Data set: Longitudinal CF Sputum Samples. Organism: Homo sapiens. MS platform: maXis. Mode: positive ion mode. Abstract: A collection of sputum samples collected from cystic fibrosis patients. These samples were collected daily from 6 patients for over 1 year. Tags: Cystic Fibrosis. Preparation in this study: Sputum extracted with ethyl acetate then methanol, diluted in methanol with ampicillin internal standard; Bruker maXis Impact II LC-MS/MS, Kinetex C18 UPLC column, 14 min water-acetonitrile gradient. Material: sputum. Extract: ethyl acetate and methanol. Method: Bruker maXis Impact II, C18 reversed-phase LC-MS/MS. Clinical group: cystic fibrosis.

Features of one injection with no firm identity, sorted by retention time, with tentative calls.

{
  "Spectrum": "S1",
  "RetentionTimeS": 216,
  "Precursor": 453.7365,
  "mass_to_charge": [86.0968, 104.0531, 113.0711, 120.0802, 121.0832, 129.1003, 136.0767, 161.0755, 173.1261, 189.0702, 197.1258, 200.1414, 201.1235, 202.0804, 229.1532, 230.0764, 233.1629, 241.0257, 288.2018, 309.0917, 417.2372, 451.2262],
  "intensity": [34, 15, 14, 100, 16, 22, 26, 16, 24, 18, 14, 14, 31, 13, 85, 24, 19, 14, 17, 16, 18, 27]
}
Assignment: By mass alone: 120.0802 C8H10N+, 113.0711 C5H9N2O+, 86.0968 C5H12N+. Often a marker: 120.0802 (phenylalanine immonium), 86.0968 (leucine or isoleucine immonium); isomers are possible.

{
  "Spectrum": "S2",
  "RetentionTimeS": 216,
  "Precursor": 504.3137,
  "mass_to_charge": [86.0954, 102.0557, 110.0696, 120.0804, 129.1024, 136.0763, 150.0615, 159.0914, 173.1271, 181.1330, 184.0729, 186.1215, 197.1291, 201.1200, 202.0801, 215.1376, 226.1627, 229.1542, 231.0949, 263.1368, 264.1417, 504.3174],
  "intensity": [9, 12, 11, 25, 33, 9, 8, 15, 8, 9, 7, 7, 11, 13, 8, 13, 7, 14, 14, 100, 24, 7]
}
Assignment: By mass alone: 159.0914 C10H11N2+, 136.0763 C8H10NO+, 129.1024 C6H13N2O+, 120.0804 C8H10N+, 102.0557 C4H8NO2+, 86.0954 C5H12N+. Often a marker: 159.0914 (tryptophan immonium), 120.0804 (phenylalanine immonium); isomers are possible.

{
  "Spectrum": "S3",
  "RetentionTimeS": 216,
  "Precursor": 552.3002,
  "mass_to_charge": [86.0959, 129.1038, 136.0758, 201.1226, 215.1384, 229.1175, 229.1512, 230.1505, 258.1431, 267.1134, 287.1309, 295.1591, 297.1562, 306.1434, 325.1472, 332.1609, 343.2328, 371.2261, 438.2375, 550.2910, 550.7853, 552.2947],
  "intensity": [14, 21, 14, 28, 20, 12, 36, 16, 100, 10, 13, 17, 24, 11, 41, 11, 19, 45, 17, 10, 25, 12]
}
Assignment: Tentative composition C26H42N5O8+. (p = 0.57).
Assigned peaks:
  86.0959: C5H12N+
  136.0758: C8H10NO+
  201.1226: C9H17N2O3+
  215.1384: C10H19N2O3+
  229.1175: C10H17N2O4+
  258.1431: C11H20N3O4+
  267.1134: C16H15N2O2+
  295.1591: C10H23N4O6+
  306.1434: C15H20N3O4+
  343.2328: C16H31N4O4+
  371.2261: C17H31N4O5+
  438.2375: C25H32N3O4+

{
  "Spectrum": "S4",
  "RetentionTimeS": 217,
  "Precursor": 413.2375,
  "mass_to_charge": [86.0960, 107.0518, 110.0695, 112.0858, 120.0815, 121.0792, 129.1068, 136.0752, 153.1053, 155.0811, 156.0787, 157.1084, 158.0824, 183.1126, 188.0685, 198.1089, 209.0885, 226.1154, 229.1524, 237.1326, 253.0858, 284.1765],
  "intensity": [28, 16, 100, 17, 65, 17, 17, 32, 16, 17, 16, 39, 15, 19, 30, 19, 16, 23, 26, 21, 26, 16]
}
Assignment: By mass alone: 112.0858 C5H10N3+, 86.0960 C5H12N+. Often a marker: 86.0960 (leucine or isoleucine immonium); isomers are possible.

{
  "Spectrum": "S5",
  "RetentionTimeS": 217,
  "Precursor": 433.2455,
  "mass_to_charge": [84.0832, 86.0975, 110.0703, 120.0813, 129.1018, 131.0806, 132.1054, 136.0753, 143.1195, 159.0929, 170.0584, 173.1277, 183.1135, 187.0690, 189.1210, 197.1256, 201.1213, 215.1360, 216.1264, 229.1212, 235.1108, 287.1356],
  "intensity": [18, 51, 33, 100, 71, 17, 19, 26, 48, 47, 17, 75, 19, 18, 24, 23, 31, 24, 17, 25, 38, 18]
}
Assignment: By mass alone: 131.0806 C5H11N2O2+, 120.0813 C8H10N+, 110.0703 C5H8N3+. Often a marker: 120.0813 (phenylalanine immonium), 110.0703 (histidine immonium); isomers are possible.

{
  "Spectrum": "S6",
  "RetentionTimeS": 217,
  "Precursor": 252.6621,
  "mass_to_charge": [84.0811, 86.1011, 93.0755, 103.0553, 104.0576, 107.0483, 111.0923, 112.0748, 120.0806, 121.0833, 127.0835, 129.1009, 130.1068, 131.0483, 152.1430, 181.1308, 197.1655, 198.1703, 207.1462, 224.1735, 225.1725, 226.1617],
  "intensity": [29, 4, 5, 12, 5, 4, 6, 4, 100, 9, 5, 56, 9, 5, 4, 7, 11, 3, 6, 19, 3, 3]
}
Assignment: Unassigned.

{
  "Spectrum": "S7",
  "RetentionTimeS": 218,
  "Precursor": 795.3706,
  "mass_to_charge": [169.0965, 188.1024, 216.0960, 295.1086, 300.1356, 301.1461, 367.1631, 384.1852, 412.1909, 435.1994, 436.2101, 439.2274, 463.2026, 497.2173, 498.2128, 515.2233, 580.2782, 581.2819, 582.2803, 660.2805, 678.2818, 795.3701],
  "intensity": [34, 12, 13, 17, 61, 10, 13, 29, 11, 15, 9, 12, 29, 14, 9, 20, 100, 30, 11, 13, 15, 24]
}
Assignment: Tentative composition C35H55N8O11S+. (p = 0.51).
Assigned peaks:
  188.1024: C7H14N3O3+
  795.3701: C35H55N8O11S+ (precursor)

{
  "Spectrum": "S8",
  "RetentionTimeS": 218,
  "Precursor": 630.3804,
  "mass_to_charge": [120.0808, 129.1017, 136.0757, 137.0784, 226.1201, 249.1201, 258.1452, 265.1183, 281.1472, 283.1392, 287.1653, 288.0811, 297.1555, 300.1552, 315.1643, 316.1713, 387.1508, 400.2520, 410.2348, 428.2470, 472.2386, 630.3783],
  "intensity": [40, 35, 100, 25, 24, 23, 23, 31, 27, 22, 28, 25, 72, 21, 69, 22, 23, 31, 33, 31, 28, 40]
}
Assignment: Tentative composition C28H52N7O9+. (p = 0.58).
Assigned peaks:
  120.0808: C8H10N+
  129.1017: C6H13N2O+
  136.0757: C8H10NO+
  287.1653: C7H23N6O6+
  297.1555: C13H21N4O4+
  387.1508: C15H23N4O8+
  472.2386: C20H34N5O8+
  630.3783: C28H52N7O9+ (precursor)

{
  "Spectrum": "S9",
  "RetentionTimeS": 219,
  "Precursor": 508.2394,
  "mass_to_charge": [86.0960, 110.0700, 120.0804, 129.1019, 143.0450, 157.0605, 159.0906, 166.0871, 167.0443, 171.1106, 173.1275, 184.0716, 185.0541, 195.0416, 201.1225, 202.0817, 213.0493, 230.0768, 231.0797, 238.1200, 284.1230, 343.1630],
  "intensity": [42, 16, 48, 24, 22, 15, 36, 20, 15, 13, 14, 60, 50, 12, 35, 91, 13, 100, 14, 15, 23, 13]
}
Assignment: By mass alone: 159.0906 C10H11N2+, 120.0804 C8H10N+, 86.0960 C5H12N+. Often a marker: 159.0906 (tryptophan immonium), 120.0804 (phenylalanine immonium); isomers are possible.

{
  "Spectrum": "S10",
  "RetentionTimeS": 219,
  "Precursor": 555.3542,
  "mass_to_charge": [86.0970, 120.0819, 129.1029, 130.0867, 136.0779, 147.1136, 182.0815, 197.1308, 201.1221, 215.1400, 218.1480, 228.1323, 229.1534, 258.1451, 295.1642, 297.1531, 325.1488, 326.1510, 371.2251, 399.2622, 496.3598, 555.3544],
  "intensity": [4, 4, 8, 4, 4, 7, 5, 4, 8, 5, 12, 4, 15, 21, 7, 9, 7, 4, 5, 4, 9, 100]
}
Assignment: By mass alone: 130.0867 C6H12NO2+, 86.0970 C5H12N+. Often a marker: 86.0970 (leucine or isoleucine immonium); isomers are possible.

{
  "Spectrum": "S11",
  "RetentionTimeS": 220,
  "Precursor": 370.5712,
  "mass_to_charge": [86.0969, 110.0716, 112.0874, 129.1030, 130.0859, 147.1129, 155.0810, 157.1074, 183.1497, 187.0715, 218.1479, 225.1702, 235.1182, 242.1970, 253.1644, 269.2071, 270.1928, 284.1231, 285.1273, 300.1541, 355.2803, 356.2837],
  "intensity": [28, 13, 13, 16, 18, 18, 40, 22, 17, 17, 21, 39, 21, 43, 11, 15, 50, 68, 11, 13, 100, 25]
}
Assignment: By mass alone: 157.1074 C6H13N4O+, 86.0969 C5H12N+. Often a marker: 86.0969 (leucine or isoleucine immonium); isomers are possible.

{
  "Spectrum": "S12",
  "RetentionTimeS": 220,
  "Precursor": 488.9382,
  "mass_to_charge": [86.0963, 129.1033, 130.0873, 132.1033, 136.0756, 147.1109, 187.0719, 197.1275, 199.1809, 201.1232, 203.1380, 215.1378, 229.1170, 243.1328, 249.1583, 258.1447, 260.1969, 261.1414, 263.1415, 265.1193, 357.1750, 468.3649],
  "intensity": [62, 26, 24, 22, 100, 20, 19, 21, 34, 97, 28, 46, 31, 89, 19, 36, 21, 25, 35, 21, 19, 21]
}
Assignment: By mass alone: 136.0756 C8H10NO+, 86.0963 C5H12N+. Often a marker: 136.0756 (tyrosine immonium), 86.0963 (leucine or isoleucine immonium); isomers are possible.

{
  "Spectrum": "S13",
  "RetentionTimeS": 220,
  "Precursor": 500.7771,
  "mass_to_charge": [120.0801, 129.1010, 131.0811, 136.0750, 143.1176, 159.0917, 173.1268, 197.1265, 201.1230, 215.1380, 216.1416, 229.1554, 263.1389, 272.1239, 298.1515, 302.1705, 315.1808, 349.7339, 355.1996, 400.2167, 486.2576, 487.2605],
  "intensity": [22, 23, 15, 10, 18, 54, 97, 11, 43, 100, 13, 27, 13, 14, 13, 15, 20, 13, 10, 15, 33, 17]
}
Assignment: By mass alone: 131.0811 C5H11N2O2+, 120.0801 C8H10N+. Often a marker: 120.0801 (phenylalanine immonium); isomers are possible.

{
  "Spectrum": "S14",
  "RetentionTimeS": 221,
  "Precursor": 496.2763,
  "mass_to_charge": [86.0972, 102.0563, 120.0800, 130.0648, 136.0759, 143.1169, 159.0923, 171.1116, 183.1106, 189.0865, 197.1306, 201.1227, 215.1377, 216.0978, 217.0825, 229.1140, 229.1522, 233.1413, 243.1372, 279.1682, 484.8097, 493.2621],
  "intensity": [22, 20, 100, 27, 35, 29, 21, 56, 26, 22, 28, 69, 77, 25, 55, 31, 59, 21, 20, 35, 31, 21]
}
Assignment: By mass alone: 136.0759 C8H10NO+, 130.0648 C9H8N+, 120.0800 C8H10N+, 86.0972 C5H12N+. Often a marker: 136.0759 (tyrosine immonium), 130.0648 (indole methylene), 120.0800 (phenylalanine immonium); isomers are possible.

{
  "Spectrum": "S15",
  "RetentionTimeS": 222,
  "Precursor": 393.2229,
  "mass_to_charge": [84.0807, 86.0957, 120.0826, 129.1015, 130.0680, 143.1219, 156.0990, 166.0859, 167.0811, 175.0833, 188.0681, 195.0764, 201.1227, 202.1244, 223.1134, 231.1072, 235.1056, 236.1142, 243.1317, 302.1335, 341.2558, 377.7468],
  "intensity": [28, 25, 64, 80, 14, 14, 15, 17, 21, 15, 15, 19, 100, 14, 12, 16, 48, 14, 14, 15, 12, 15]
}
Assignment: By mass alone: 86.0957 C5H12N+, 84.0807 C5H10N+. Often a marker: 86.0957 (leucine or isoleucine immonium), 84.0807 (lysine or pipecolate immonium); isomers are possible.
